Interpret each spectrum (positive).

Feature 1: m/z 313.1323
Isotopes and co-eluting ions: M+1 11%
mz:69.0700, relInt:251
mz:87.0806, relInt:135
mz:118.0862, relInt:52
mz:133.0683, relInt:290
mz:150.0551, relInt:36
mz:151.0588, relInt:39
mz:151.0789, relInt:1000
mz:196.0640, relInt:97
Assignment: C12H25O7S+; most likely C12H24O7S as [M+H]+. No structure assigned. RT = 6.3 min Energy setting: 30.
Chance of each structure for C12H24O7S [M+H]+: 0.14 C[S+]([O-])CCCCCOC1OC(CO)C(O)C(O)C1O (in silico) | 0.86 other
Assigned peaks: 151.0789 C6H15O2S+ | 133.0683 C6H13OS+ | 87.0806 C5H11O+ | 69.0700 C5H9+

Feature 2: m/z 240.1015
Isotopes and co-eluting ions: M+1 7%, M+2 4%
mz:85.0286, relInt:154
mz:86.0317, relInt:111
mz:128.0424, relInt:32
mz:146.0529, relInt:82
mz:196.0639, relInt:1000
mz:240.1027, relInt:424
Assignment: Tentative formulas, best first: C7H18N3O4S+ 0.59. The first would be C7H17N3O4S as [M+H]+. Under C7H18N3O4S+: peaks explained: 196.0639 C6H14NO4S+, 85.0286 C4H5O2+. RT = 6.3 min Energy setting: 30.

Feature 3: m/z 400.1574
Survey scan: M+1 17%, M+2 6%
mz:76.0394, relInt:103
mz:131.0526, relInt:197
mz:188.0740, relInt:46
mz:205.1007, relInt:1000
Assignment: Small ions: 76.0394 C2H6NO2+. RT = 6.3 min Energy setting: 30.

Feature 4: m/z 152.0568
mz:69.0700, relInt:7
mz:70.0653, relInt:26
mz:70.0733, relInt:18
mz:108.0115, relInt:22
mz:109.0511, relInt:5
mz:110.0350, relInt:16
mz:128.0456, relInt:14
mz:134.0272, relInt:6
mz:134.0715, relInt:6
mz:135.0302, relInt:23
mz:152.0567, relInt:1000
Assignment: Composition C5H6N5O+; not identified further. RT = 6.4 min Energy setting: 30.

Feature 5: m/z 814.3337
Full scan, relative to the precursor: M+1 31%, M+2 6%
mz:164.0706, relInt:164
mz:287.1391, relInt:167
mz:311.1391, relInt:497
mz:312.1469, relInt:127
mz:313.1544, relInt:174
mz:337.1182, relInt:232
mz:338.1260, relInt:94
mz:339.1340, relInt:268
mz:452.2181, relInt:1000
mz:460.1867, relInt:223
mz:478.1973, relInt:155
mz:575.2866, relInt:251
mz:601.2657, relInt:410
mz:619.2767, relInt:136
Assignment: No annotation. RT = 6.4 min Energy setting: 30.

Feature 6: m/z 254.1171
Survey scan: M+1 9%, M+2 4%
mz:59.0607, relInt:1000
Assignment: Tentative composition C8H20N3O4S+. A better scan would help confirm this. RT = 6.4 min Energy setting: 30.
Assigned peaks: 59.0607 C2H7N2+

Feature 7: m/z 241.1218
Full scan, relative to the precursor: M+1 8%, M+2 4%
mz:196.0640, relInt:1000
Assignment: Tentative composition C8H21N2O4S+. RT = 6.4 min Energy setting: 30.
Assigned peaks: 196.0640 C6H14NO4S+ (C2H7N lost)

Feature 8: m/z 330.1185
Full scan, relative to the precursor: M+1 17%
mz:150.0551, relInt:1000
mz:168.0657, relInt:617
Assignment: Composition C14H20NO8+; not identified further. RT = 6.4 min Energy setting: 30.
Chance of each structure for C14H19NO8 [M+H]+: 0.47 Lithospermoside, N#CC=C1C=CC(O)C(O)C1OC1OC(CO)C(O)C(O)C1O | 0.03 Cc1ccc([N+](=O)[O-])cc1COC1OC(CO)C(O)C(O)C1O | 0.50 other
Assigned peaks: 168.0657 C8H10NO3+ | 150.0551 C8H8NO2+

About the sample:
Species: Arabidopsis thaliana
MS platform: Thermo Q Exactive HF hybrid Orbitrap
Method: HILIC amide, positive mode
Material: plant tissue
Study: Arabidopsis Nit1 knockout metabolomics
